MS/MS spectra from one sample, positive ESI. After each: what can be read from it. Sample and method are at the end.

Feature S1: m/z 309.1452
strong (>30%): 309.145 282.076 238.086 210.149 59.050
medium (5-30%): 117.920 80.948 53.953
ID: Best ion formula, uncertain: C18H22NaO3+. This ion alone may not settle the call. Retention time: 188 s.

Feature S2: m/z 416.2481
strong (>30%): 133.086 [C6H13O3+] 89.060 [C4H9O2+] 73.029 [C3H5O2+]
medium (5-30%): 371.228 [C16H35O9+ (loss of CH3NO)] 320.193 310.209 157.904 118.086 117.139 100.112 90.977 80.948 74.097 72.089 71.086 [C5H11+] 66.910 57.056
weak (<5%): 63.902
ID: Ion C17H38NO10+, likely [M+NH4]+ of C17H34O10; structure open. (p = 0.85). Retention time: 200 s.
Candidates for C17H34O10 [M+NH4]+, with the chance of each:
- 0.21 O=COCCOCCOCCOCCOCCOCCOCCOCCO (in silico)
- 0.79 not listed

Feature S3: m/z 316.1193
strong (>30%): 284.091 [C16H14NO4+ (loss of CH4O)] 149.060 [C9H9O2+]
medium (5-30%): 302.102 [C16H16NO5+ (loss of CH2)] 285.095 150.063 105.034 [C7H5O+]
weak (<5%): 316.119 [precursor] 303.106 288.087 [C15H14NO5+ (loss of C2H4)] 270.077
ID: Ion C17H18NO5+, likely [M+H]+ of C17H17NO5; structure open. (p = 0.84). Retention time: 200 s.

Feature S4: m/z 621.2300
strong (>30%): 322.105 [C17H17NNaO4+]
medium (5-30%): 323.108 69.034 [C4H5O+]
weak (<5%): 503.013 502.058 406.325 155.921 155.070 147.019 64.978
ID: Best ion formula, uncertain: C33H34N4NaO7+. This ion alone may not settle the call. (p = 0.56). Retention time: 201 s.

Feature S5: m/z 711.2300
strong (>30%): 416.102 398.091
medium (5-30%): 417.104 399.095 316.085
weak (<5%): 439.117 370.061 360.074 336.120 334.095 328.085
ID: No confident formula. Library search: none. Retention time: 217 s.

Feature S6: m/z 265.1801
strong (>30%): 265.179 [precursor] 87.044 [C4H7O2+] 57.070 [C4H9+]
medium (5-30%): 224.092 202.014 134.012 128.953 116.001
weak (<5%): 244.792 239.046 220.025 191.106 [C12H15O2+ (loss of C4H10O)] 165.927 80.948
ID: The ion is C16H25O3+. This scan alone may not settle the call. (p = 0.95). Retention time: 226 s.

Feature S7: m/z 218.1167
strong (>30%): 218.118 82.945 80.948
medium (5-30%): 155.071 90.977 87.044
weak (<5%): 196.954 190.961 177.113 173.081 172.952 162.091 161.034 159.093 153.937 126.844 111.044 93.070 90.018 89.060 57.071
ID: Fragments with one fitting formula: 111.044 C6H7O2+, 89.060 C4H9O2+, 87.044 C4H7O2+. No confident formula. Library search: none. Retention time: 253 s.

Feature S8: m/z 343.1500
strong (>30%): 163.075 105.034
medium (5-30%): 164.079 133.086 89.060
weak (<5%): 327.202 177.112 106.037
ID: Ranked ion formulas (unconfirmed): C15H23N2O7+ (score 0.65, explains 91%). Top candidate: [M+H]+ of C15H22N2O7. Assuming C15H23N2O7+: peaks explained: 163.075 C10H11O2+, 133.086 C6H13O3+, 105.034 C7H5O+, 89.060 C4H9O2+. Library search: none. Retention time: 257 s.

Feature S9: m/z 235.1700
strong (>30%): 235.169 [precursor]
medium (5-30%): 179.106 [C11H15O2+ (loss of C4H8)] 177.054 80.948 73.029 [C3H5O2+] 57.070 [C4H9+]
weak (<5%): 225.805 217.107 180.110 149.060 [C9H9O2+ (loss of C6H14)] 124.087 118.915 107.967 89.060 59.079 58.066
ID: Tentatively 3,5-Ditert-butyl-4-hydroxybenzaldehyde, CC(C)(C)c1cc(C=O)cc(C(C)(C)C)c1O or a related isomer (C15H22O2, [M+H]+). (p = 0.63). Retention time: 275 s.
Candidates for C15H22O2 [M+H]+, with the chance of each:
- 0.43 3,5-Ditert-butyl-4-hydroxybenzaldehyde, CC(C)(C)c1cc(C=O)cc(C(C)(C)C)c1O
- 0.05 3,5-Di-tert-butylsalicylaldehyde, CC(C)(C)c1cc(C=O)c(O)c(C(C)(C)C)c1
- 0.52 not listed

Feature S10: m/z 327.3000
strong (>30%): 282.278 [C18H36NO+ (loss of CH3NO)] 133.086 89.071 [C3H9N2O+] 89.060 80.948 72.045 [C3H6NO+] 71.061 [C3H7N2+]
medium (5-30%): 310.309 283.174 177.113 121.102 [C9H13+] 98.984 95.085 [C7H11+] 95.016 90.977 83.086 [C6H11+] 82.945 73.029 [C3H5O2+] 71.086 [C5H11+] 69.070 [C5H9+] 67.055 [C5H7+] 57.070 [C4H9+]
ID: Best ion formula, uncertain: C19H39N2O2+. (p = 0.64). Retention time: 279 s.

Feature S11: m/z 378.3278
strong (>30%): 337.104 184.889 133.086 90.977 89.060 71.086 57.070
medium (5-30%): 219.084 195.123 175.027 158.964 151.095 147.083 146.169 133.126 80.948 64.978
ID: Fragments with one fitting formula: 133.086 C6H13O3+, 89.060 C4H9O2+, 71.086 C5H11+, 57.070 C4H9+. Often a marker: 133.086 (polyethylene glycol unit), 89.060 (polyethylene glycol unit); isomers are possible. No confident formula. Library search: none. Retention time: 296 s.

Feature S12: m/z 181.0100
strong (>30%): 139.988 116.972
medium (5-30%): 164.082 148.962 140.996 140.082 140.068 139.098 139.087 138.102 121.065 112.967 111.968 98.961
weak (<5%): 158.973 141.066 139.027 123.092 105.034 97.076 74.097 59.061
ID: No confident formula. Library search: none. Retention time: 303 s.

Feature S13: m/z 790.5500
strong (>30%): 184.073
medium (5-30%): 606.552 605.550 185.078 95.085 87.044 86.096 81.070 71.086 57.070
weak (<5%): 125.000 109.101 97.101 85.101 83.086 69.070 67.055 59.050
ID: Fragments with one fitting formula: 95.085 C7H11+, 87.044 C4H7O2+, 86.096 C5H12N+, 81.070 C6H9+, 71.086 C5H11+, 57.070 C4H9+. No confident formula. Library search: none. Retention time: 304 s.

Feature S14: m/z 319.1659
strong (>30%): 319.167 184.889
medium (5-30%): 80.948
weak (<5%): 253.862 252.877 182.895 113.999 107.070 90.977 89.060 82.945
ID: Fragments with one fitting formula: 107.070 C4H11O3+, 89.060 C4H9O2+. No confident formula. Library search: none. Retention time: 307 s.

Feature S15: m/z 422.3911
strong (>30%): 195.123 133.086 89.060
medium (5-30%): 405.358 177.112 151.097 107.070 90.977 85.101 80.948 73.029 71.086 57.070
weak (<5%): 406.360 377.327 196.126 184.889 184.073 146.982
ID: Fragments with one fitting formula: 151.097 C6H15O4+, 133.086 C6H13O3+, 107.070 C4H11O3+, 89.060 C4H9O2+, 85.101 C6H13+, 73.029 C3H5O2+, 71.086 C5H11+, 57.070 C4H9+. Often a marker: 133.086 (polyethylene glycol unit), 89.060 (polyethylene glycol unit); isomers are possible. No confident formula. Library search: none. Retention time: 320 s.

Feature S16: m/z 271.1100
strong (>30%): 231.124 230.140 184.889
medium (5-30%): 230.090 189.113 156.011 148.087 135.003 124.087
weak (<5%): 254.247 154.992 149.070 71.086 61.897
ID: No confident formula. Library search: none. Retention time: 331 s.

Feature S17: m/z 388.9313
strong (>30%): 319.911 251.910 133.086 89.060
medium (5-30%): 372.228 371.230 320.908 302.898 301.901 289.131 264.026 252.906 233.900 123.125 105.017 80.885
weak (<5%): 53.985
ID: Reads as inorganic or metal-containing ion. (p = 0.80). Retention time: 360 s.

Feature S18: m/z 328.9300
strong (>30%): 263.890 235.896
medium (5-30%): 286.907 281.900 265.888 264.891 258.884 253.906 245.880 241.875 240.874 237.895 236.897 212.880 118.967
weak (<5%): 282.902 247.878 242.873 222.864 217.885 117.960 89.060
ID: Reads as inorganic or metal-containing ion. (p = 0.80). Retention time: 371 s.

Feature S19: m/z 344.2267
strong (>30%): 163.076 [C10H11O2+] 133.086 [C6H13O3+] 105.034 [C7H5O+] 89.060 [C4H9O2+]
medium (5-30%): 327.200 177.112 [C8H17O4+] 170.127 132.044 78.051
ID: Likely heptaethylene glycol, OCCOCCOCCOCCOCCOCCOCCO (C14H30O8, [M+NH4]+). Class: Organooxygen compounds. (p = 0.87). Retention time: 373 s.
Candidates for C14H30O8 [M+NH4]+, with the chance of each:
- 0.87 heptaethylene glycol, OCCOCCOCCOCCOCCOCCOCCO
- 0.13 not listed

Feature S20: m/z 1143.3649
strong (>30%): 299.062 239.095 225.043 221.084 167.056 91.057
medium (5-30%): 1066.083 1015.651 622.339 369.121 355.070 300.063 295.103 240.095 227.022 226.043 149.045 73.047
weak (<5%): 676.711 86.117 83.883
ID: Reads as siloxane background ion. (p = 0.95). Retention time: 374 s.

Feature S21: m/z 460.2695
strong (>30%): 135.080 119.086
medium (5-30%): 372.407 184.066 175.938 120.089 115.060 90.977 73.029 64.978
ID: Fragments with one fitting formula: 135.080 C9H11O+, 119.086 C9H11+, 73.029 C3H5O2+. No confident formula. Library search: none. Retention time: 384 s.

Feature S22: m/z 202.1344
strong (>30%): 202.134 [precursor]
medium (5-30%): 186.102 [C11H12N3+ (loss of CH4)] 184.045 162.103 [C9H12N3+ (loss of C3H4)] 161.107 [C10H13N2+ (loss of C2H3N)] 161.082 161.069 160.087 [C9H10N3+ (loss of C3H6)] 128.144 121.076 [C7H9N2+ (loss of C5H7N)] 90.977 59.061 [C2H7N2+]
weak (<5%): 162.115 [C10H14N2+•] 162.065 133.077 122.084 [C7H10N2+•] 102.904 99.869 91.980 85.890 78.945
ID: Best ion formula, uncertain: C12H16N3+. (p = 0.81). Retention time: 449 s.

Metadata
Source: Homo sapiens
MS platform: Q Exactive
Run type: standard
Extract: ethanol-water (9:1)
Method: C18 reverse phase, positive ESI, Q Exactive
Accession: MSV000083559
